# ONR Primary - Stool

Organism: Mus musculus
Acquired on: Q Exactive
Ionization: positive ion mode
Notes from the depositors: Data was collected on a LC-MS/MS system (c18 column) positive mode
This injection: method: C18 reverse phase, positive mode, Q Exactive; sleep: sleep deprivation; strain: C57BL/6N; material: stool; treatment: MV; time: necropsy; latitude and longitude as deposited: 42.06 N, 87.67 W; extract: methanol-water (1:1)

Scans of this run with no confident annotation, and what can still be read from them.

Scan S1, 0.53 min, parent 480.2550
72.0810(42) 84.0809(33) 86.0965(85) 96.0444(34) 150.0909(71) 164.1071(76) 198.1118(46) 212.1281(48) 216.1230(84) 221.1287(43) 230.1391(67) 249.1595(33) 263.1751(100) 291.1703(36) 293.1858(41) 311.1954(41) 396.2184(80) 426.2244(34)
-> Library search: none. No confident formula. Losses from the precursor: 3 H2O to 426.2244. Fragments with one fitting formula: 164.1071 C10H14NO+, 96.0444 C5H6NO+, 86.0965 C5H12N+, 84.0809 C5H10N+, 72.0810 C4H10N+. Commonly read as 86.0965 (leucine or isoleucine immonium), 84.0809 (lysine or pipecolate immonium), though other structures fit.

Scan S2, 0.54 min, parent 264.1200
75.0265(11) 81.0336(15) [C5H5O+ (loss of C7H14NNaO3)] 84.0809(16) [C5H10N+ (loss of C7H9NaO4)] 86.0965(37) [C5H12N+ (loss of C7H7NaO4)] 91.0538(11) [C7H7+ (loss of C5H12NNaO4)] 105.0698(17) [C8H9+ (loss of C4H10NNaO4)] 120.0807(41) [C8H10N+ (loss of C4H9NaO4)] 122.0713(52) 131.0570(16) 132.0807(47) [C9H10N+ (loss of C3H9NaO4)] 144.0478(16) 144.0807(18) [C10H10N+ (loss of C2H9NaO4)] 182.1177(20) [C10H16NO2+ (loss of C2H3NaO2)] 200.1279(100) [C10H18NO3+ (loss of C2HNaO)] 218.1386(24) 228.1228(62) [C11H18NO4+ (loss of CHNa)] 246.1335(73) 264.1214(94) [precursor]
-> C12H19NNaO4+; most likely C12H19NO4 as [M+Na]+. No structure assigned. This ion alone may not settle the call. Confidence 0.81.

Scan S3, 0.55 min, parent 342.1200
70.0655(45) [C4H8N+] 84.0811(25) [C5H10N+] 116.0708(28) [C5H10NO2+] 120.0807(75) [C8H10N+] 130.0651(29) [C9H8N+] 132.0807(32) [C9H10N+] 144.0807(25) [C10H10N+ (loss of C5H10O8)] 150.0914(91) [C9H12NO+ (loss of C6H8O7)] 180.1014(23) [C10H14NO2+ (loss of C5H6O6)] 198.0914(34) [C13H12NO+ (loss of C2H8O7)] 198.1125(30) [C10H16NO3+ (loss of C5H4O5)] 244.0967(26) [C14H14NO3+ (loss of CH6O5)] 278.1018(92) [C14H16NO5+ (loss of CH2O2 + H2O)] 293.1495(72) 295.1655(24) 296.1130(25) [C14H18NO6+ (loss of CH2O2)] 306.0946(100) 324.1067(88) [C15H18NO7+ (loss of H2O)]
-> C15H20NO8+; most likely C15H19NO8 as [M+H]+. No structure assigned. Confidence 0.93.
Possible structures for C15H19NO8 [M+H]+ (probability): O=C(O)C(Cc1ccccc1)NC(=O)C1OC(O)C(O)C(O)C1O (in silico): 15%; O=C(O)C(Cc1ccccc1)NCC(=O)C(O)C(O)C(O)C(=O)O: 5%; none of these: 80%

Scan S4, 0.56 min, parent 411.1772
72.0810(20) [C4H10N+] 84.0809(18) [C5H10N+] 103.0542(10) [C8H7+] 131.0492(10) [C9H7O+] 136.0755(22) [C8H10NO+] 150.0913(20) [C9H12NO+] 167.0812(20) [C8H11N2O2+] 216.1230(14) [C10H18NO4+ (loss of C9H9NO4)] 285.1229(39) [C16H17N2O3+ (loss of C3H10O5)] 315.1328(100) [C17H19N2O4+ (loss of C2H8O4)] 327.1360(39) 333.1442(11) [C17H21N2O5+ (loss of C2H6O3)] 345.1457(14) [C18H21N2O5+ (loss of CH6O3)] 357.1465(21) 375.1562(69) [C19H23N2O6+ (loss of 2 H2O)] 376.1584(10) 393.1656(34) [C19H25N2O7+ (loss of H2O)] 411.1774(42) [precursor]
-> Tentative composition C19H27N2O8+. A better scan would help confirm this. Confidence 0.71.
Possible structures for C19H26N2O8 [M+H]+ (probability): O=C(O)C1CCCN1C(=O)C(Cc1ccc(O)cc1)NCC1(O)OCC(O)C1O (in silico): 11%; none of these: 89%

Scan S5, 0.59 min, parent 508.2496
72.0811(24) [C4H10N+] 84.0809(10) [C5H10N+] 86.0965(35) [C5H12N+] 150.0915(37) [C9H12NO+] 164.1068(38) [C10H14NO+] 180.1019(13) [C10H14NO2+] 182.1176(12) [C10H16NO2+] 198.1126(12) [C10H16NO3+] 212.1287(24) [C11H18NO3+] 213.1600(13) [C11H21N2O2+] 216.1235(30) [C10H18NO4+] 230.1388(23) [C11H20NO4+] 263.1757(100) [C15H23N2O2+] 291.1700(40) 293.1866(14) [C16H25N2O3+] 303.1690(11) 311.1940(13) 424.2056(78)
-> C21H38N3O11+; most likely C21H37N3O11 as [M+H]+. No structure assigned. Confidence 0.86.

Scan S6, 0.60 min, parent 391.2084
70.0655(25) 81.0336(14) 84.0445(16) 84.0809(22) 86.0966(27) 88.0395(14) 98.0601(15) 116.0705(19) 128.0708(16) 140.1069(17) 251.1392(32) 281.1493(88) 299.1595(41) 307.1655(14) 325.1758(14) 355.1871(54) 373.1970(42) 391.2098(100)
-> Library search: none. Ranked ion formulas (unconfirmed): C17H31N2O8+ (94% of fragment height). Losses from the precursor: H2O to 373.1970, 2 H2O to 355.1871. Fragments with one fitting formula: 140.1069 C8H14NO+, 128.0708 C6H10NO2+, 116.0705 C5H10NO2+, 98.0601 C5H8NO+, 88.0395 C3H6NO2+, 86.0966 C5H12N+, 84.0809 C5H10N+, 84.0445 C4H6NO+, 81.0336 C5H5O+, 70.0655 C4H8N+. Commonly read as 86.0966 (leucine or isoleucine immonium), 84.0809 (lysine or pipecolate immonium), 84.0445 (glutamate or glutamine fragment), though other structures fit.

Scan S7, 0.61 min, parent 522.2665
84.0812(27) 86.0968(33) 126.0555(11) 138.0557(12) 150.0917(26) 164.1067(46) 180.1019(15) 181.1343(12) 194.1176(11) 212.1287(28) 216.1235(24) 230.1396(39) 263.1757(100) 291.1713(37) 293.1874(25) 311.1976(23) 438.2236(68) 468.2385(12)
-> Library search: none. No confident formula. Fragments with one fitting formula: 150.0917 C9H12NO+, 138.0557 C7H8NO2+, 126.0555 C6H8NO2+, 86.0968 C5H12N+, 84.0812 C5H10N+. Commonly read as 86.0968 (leucine or isoleucine immonium), 84.0812 (lysine or pipecolate immonium), though other structures fit.

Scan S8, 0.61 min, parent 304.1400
70.0654(33) [C4H8N+] 72.0810(23) [C4H10N+] 81.0337(17) [C5H5O+] 84.0811(34) [C5H10N+] 86.0965(100) [C5H12N+] 110.0714(16) [C5H8N3+ (loss of C9H10N2O3)] 121.0647(100) [C8H9O+ (loss of C6H9N5O2)] 122.0679(14) 127.0502(20) [C5H7N2O2+ (loss of C9H11N3O)] 129.1021(11) [C6H13N2O+ (loss of C8H5N3O2)] 132.1018(21) [C6H14NO2+ (loss of C8H4N4O)] 140.1070(11) [C8H14NO+ (loss of C6H4N4O2)] 164.1072(16) [C10H14NO+ (loss of C4H4N4O2)] 183.1127(42) [C9H15N2O2+ (loss of C5H3N3O)] 240.1229(19) 258.1328(62) 286.1289(35) [C14H16N5O2+ (loss of H2O)] 304.1394(37) [precursor]
-> Tentative composition C14H18N5O3+. Confidence 0.57.

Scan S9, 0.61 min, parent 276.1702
84.0809(31) [C5H10N+ (loss of C10H12N2O2)] 86.0965(33) [C5H12N+ (loss of C10H10N2O2)] 88.0393(13) [C3H6NO2+ (loss of C12H16N2)] 91.0542(16) [C7H7+ (loss of C8H15N3O2)] 112.0758(12) [C6H10NO+ (loss of C9H12N2O)] 120.0807(27) [C8H10N+ (loss of C7H12N2O2)] 126.0547(8) [C6H8NO2+ (loss of C9H14N2)] 129.1020(11) [C6H13N2O+ (loss of C9H9NO)] 132.1018(15) [C6H14NO2+ (loss of C9H8N2)] 138.0548(10) [C7H8NO2+ (loss of C8H14N2)] 175.0864(23) [C10H11N2O+ (loss of C5H11NO)] 203.0813(11) [C11H11N2O2+ (loss of C4H11N)] 212.1283(10) 230.1387(33) 231.1494(22) [C14H19N2O+ (loss of CH3NO)] 258.1338(37) 259.1439(100) [C15H19N2O2+ (loss of NH3)] 276.1720(54) [precursor]
-> Composition C15H22N3O2+; not identified further. A better scan would help confirm this. Confidence 0.97.
Possible structures for C15H21N3O2 [M+H]+ (probability): 3-(4-aminobutyl)-6-benzylpiperazine-2,5-dione, NCCCCC1NC(=O)C(Cc2ccccc2)NC1=O: 35%; none of these: 65%

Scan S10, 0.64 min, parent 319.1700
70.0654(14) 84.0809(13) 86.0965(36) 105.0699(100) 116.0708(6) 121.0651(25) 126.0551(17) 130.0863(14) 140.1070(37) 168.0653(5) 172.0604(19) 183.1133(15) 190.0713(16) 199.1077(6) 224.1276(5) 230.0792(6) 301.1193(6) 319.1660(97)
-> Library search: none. No confident formula. Fragments with one fitting formula: 140.1070 C8H14NO+, 130.0863 C6H12NO2+, 126.0551 C6H8NO2+, 121.0651 C8H9O+, 116.0708 C5H10NO2+, 105.0699 C8H9+, 86.0965 C5H12N+, 84.0809 C5H10N+, 70.0654 C4H8N+. Commonly read as 86.0965 (leucine or isoleucine immonium), though other structures fit.

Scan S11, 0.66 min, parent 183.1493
70.0655(4) [C4H8N+ (loss of C6H11NO)] 89.0419(2) 109.0760(7) [C6H9N2+ (loss of C4H10O)] 123.0915(7) [C7H11N2+ (loss of C3H8O)] 124.0757(2) [C7H10NO+ (loss of C3H9N)] 135.0915(2) [C8H11N2+ (loss of C2H8O)] 136.0996(6) [C8H12N2+•] 137.1077(3) [C8H13N2+ (loss of C2H6O)] 138.0548(2) 138.0915(5) [C8H12NO+ (loss of C2H7N)] 140.1069(3) [C8H14NO+ (loss of C2H5N)] 151.0867(11) 152.0943(5) 153.1023(5) [C8H13N2O+ (loss of C2H6)] 165.1023(24) 165.1387(17) [C10H17N2+ (loss of H2O)] 166.0865(3) 183.1492(100) [precursor]
-> C10H19N2O+; most likely C10H18N2O as [M+H]+. No structure assigned. Confidence 0.80.

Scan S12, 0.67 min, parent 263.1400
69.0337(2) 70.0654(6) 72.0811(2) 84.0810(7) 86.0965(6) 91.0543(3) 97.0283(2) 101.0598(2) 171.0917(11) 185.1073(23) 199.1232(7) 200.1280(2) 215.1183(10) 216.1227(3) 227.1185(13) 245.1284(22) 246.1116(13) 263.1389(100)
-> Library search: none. Ranked ion formulas (unconfirmed): C14H19N2O3+ (94% of fragment height). Assuming C14H19N2O3+: fragments: 246.1116 C14H16NO3+, 245.1284 C14H17N2O2+, 227.1185 C14H15N2O+, 215.1183 C13H15N2O+, 199.1232 C13H15N2+, 185.1073 C12H13N2+, 171.0917 C11H11N2+, 101.0598 C5H9O2+, 97.0283 C5H5O2+, 91.0543 C7H7+, 86.0965 C5H12N+, 84.0810 C5H10N+, 72.0811 C4H10N+, 70.0654 C4H8N+, 69.0337 C4H5O+. Losses from the precursor: 2 H2O to 227.1185, CH2O2 + H2O to 199.1232.

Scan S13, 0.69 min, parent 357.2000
69.0701(9) [C5H9+] 70.0655(21) [C4H8N+] 81.0337(9) [C5H5O+] 84.0809(32) [C5H10N+] 86.0965(39) [C5H12N+] 96.0445(39) [C5H6NO+] 116.0705(23) [C5H10NO2+] 129.1022(63) [C6H13N2O+] 164.1071(87) [C10H14NO+ (loss of C7H15NO5)] 168.1022(18) [C9H14NO2+ (loss of C8H15NO4)] 194.1175(17) [C11H16NO2+ (loss of C6H13NO4)] 196.0964(30) [C10H14NO3+ (loss of C7H15NO3)] 196.1333(31) [C11H18NO2+ (loss of C6H11NO4)] 212.1292(26) 242.1860(9) 263.1749(15) [C15H23N2O2+ (loss of C2H6O4)] 309.1803(100) [C16H25N2O4+ (loss of CH4O2)] 339.1901(27) [C17H27N2O5+ (loss of H2O)]
-> Tentative composition C17H29N2O6+. Confidence 0.67.

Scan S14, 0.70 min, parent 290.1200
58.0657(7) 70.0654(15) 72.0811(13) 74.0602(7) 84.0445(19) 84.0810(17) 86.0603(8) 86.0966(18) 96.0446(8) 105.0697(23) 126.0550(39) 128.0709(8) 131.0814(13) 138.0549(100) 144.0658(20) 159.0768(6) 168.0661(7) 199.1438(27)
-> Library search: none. Ranked ion formulas (unconfirmed): C10H21NNaO7+ (85% of fragment height). Fragments with one fitting formula: 138.0549 C7H8NO2+, 128.0709 C6H10NO2+, 126.0550 C6H8NO2+, 105.0697 C8H9+, 96.0446 C5H6NO+, 86.0966 C5H12N+, 86.0603 C4H8NO+, 84.0810 C5H10N+, 84.0445 C4H6NO+, 74.0602 C3H8NO+, 72.0811 C4H10N+, 70.0654 C4H8N+, 58.0657 C3H8N+. Commonly read as 86.0966 (leucine or isoleucine immonium), 84.0810 (lysine or pipecolate immonium), 84.0445 (glutamate or glutamine fragment), though other structures fit.

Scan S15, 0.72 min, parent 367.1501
70.0654(13) [C4H8N+] 86.0965(15) [C5H12N+] 110.0719(45) 132.0811(11) [C9H10N+] 144.0811(41) [C10H10N+] 146.0608(50) [C9H8NO+] 156.0810(28) [C11H10N+] 188.0705(90) [C11H10NO2+ (loss of C6H13NO5)] 218.0667(11) [C8H12NO6+ (loss of C9H11NO)] 223.1557(13) 229.0971(100) [C13H13N2O2+ (loss of C4H10O5)] 251.1500(12) 252.0717(24) 258.1134(11) [C15H16NO3+ (loss of C2H7NO4)] 276.1227(9) [C15H18NO4+ (loss of C2H5NO3)] 331.1276(11) [C17H19N2O5+ (loss of 2 H2O)] 332.1123(46) [C17H18NO6+ (loss of H2O + NH3)] 349.1389(51) [C17H21N2O6+ (loss of H2O)]
-> [M+H]+ of C17H22N2O7; a weak lead is 1-beta-D-Glucopyranosyl-L-tryptophan, NC(Cc1cn(C2OC(CO)C(O)C(O)C2O)c2ccccc12)C(=O)O or something close to it. Confidence 0.66.
Possible structures for C17H22N2O7 [M+H]+ (probability): 1-beta-D-Glucopyranosyl-L-tryptophan, NC(Cc1cn(C2OC(CO)C(O)C(O)C2O)c2ccccc12)C(=O)O: 16%; Tryptophan 2-C-mannoside, NC(Cc1c(C2OC(CO)C(O)C(O)C2O)[nH]c2ccccc12)C(=O)O: 4%; none of these: 80%

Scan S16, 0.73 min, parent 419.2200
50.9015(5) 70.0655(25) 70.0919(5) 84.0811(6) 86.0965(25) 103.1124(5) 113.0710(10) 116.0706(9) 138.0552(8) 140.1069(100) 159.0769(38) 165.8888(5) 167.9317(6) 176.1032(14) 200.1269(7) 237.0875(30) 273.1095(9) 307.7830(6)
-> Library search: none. No confident formula. Fragments with one fitting formula: 159.0769 C6H11N2O3+, 140.1069 C8H14NO+, 138.0552 C7H8NO2+, 116.0706 C5H10NO2+, 113.0710 C5H9N2O+, 103.1124 C6H15O+, 86.0965 C5H12N+, 84.0811 C5H10N+, 70.0655 C4H8N+. Commonly read as 86.0965 (leucine or isoleucine immonium), 70.0655 (proline immonium), though other structures fit.

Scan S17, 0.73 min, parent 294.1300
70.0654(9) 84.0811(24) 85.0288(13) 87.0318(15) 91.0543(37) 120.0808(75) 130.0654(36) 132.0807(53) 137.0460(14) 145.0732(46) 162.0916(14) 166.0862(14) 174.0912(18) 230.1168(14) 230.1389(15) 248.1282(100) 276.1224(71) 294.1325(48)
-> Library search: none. No confident formula. Fragments with one fitting formula: 137.0460 C5H5N4O+, 132.0807 C9H10N+, 130.0654 C9H8N+, 120.0808 C8H10N+, 91.0543 C7H7+, 85.0288 C4H5O2+, 84.0811 C5H10N+, 70.0654 C4H8N+. Commonly read as 130.0654 (indole methylene), 120.0808 (phenylalanine immonium), 91.0543 (benzyl or tropylium), though other structures fit.

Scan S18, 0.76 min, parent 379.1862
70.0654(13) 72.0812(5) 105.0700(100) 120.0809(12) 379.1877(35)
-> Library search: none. Ranked ion formulas (unconfirmed): C19H27N2O6+ (80% of fragment height). The first would be C19H26N2O6 as [M+H]+. Assuming C19H27N2O6+: peaks explained: 120.0809 C8H10N+, 105.0700 C8H9+, 72.0812 C4H10N+, 70.0654 C4H8N+.

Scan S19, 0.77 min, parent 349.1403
85.0286(10) [C4H5O2+] 105.0699(100) [C8H9+] 130.0651(9) [C9H8N+] 144.0808(16) [C10H10N+] 146.0600(20) [C9H8NO+] 156.0807(15) [C11H10N+ (loss of C6H11NO6)] 168.0808(7) [C12H10N+ (loss of C5H11NO6)] 170.0600(8) [C11H8NO+ (loss of C6H13NO5)] 188.0706(29) [C11H10NO2+ (loss of C6H11NO4)] 202.0865(11) [C12H12NO2+ (loss of C5H9NO4)] 229.0974(32) [C13H13N2O2+ (loss of C4H8O4)] 258.1115(9) [C15H16NO3+ (loss of C2H5NO3)] 271.1076(6) [C15H15N2O3+ (loss of C2H6O3)] 276.1224(11) [C15H18NO4+ (loss of C2H3NO2)] 301.1184(8) [C16H17N2O4+ (loss of CH4O2)] 331.1300(6) [C17H19N2O5+ (loss of H2O)] 332.1124(19) [C17H18NO6+ (loss of NH3)] 349.1392(12) [precursor]
-> C17H21N2O6+; most likely C17H20N2O6 as [M+H]+. No structure assigned. Confidence 0.79.

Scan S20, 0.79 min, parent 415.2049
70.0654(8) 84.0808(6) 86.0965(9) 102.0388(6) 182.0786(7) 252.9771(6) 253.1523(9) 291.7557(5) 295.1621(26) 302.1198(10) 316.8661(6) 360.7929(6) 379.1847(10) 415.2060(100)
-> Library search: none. No confident formula. Losses from the precursor: 2 H2O to 379.1847, C6H10O5 to 253.1523. Fragments with one fitting formula: 86.0965 C5H12N+, 84.0808 C5H10N+, 70.0654 C4H8N+. Commonly read as 86.0965 (leucine or isoleucine immonium), 84.0808 (lysine or pipecolate immonium), 70.0654 (proline immonium), though other structures fit.

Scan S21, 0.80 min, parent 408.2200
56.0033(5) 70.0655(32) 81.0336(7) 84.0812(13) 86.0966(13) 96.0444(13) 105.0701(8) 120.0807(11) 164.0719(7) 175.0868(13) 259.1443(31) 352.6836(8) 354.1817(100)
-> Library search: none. No confident formula. Fragments with one fitting formula: 120.0807 C8H10N+, 105.0701 C8H9+, 96.0444 C5H6NO+, 86.0966 C5H12N+, 84.0812 C5H10N+, 81.0336 C5H5O+, 70.0655 C4H8N+. Commonly read as 70.0655 (proline immonium), though other structures fit.

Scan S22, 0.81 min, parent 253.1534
60.0448(49) [C2H6NO+ (loss of C9H16NNaO2)] 84.0809(5) [C5H10N+ (loss of C6H12NNaO3)] 105.0702(16) [C8H9+ (loss of C3H13N2NaO3)] 120.0806(53) [C8H10N+ (loss of C3H12NNaO3)] 123.0914(6) [C7H11N2+ (loss of C4H11NaO3)] 134.0964(4) [C9H12N+ (loss of C2H10NNaO3)] 137.0459(6) 140.0342(8) 140.0683(8) [C5H11NNaO2+ (loss of C6H11NO)] 154.0843(8) [C6H13NNaO2+ (loss of C5H9NO)] 165.1024(5) [C9H13N2O+ (loss of C2H9NaO2)] 166.0860(65) [C9H12NO2+ (loss of C2H10NNaO)] 183.1135(30) [C9H15N2O2+ (loss of C2H7NaO)] 192.0879(7) 206.1172(8) 207.1142(16) 236.1279(33) 253.1534(100) [precursor]
-> C11H22N2NaO3+; most likely C11H22N2O3 as [M+Na]+. No structure assigned. Confidence 0.71.

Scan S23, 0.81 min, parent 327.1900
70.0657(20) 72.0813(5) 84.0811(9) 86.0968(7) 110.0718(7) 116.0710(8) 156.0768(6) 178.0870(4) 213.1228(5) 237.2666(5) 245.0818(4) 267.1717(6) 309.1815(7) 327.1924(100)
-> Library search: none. Ranked ion formulas (unconfirmed): C16H27N2O5+ (66% of fragment height). The first would be C16H26N2O5 as [M+H]+. Assuming C16H27N2O5+: assigned ions: 309.1815 C16H25N2O4+, 213.1228 C10H17N2O3+, 178.0870 C10H12NO2+, 116.0710 C5H10NO2+, 86.0968 C5H12N+, 84.0811 C5H10N+, 72.0813 C4H10N+, 70.0657 C4H8N+.

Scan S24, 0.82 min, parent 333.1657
72.0811(6) [C4H10N+] 84.0810(11) [C5H10N+] 86.0966(16) [C5H12N+] 98.0602(6) [C5H8NO+] 99.0441(6) [C5H7O2+] 105.0699(85) [C8H9+] 130.0862(9) [C6H12NO2+] 140.0706(7) [C7H10NO2+ (loss of C7H15NO5)] 140.1070(100) [C8H14NO+ (loss of C6H11NO6)] 158.0814(20) [C7H12NO3+ (loss of C7H13NO4)] 176.0920(14) [C7H14NO4+ (loss of C7H11NO3)] 186.0761(18) [C8H12NO4+ (loss of C6H13NO3)] 196.0971(9) [C10H14NO3+ (loss of C4H11NO4)] 197.1282(18) [C10H17N2O2+ (loss of C4H8O5)] 204.0869(23) [C8H14NO5+ (loss of C6H11NO2)] 214.1075(6) [C10H16NO4+ (loss of C4H9NO3)] 244.1188(7) [C11H18NO5+ (loss of C3H7NO2)] 273.1595(14)
-> Tentative composition C14H25N2O7+. Confidence 0.66.
Possible structures for C14H24N2O7 [M+H]+ (probability): Spectinomycin, CNC1C(O)C(NC)C2OC3(O)C(=O)CC(C)OC3OC2C1O: 26%; none of these: 74%

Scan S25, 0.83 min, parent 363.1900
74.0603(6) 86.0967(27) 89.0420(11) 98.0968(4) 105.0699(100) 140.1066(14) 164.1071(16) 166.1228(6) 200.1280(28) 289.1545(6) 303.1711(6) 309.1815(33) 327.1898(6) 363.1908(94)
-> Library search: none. No confident formula. Fragments with one fitting formula: 166.1228 C10H16NO+, 164.1071 C10H14NO+, 105.0699 C8H9+, 86.0967 C5H12N+, 74.0603 C3H8NO+. Commonly read as 86.0967 (leucine or isoleucine immonium), though other structures fit.
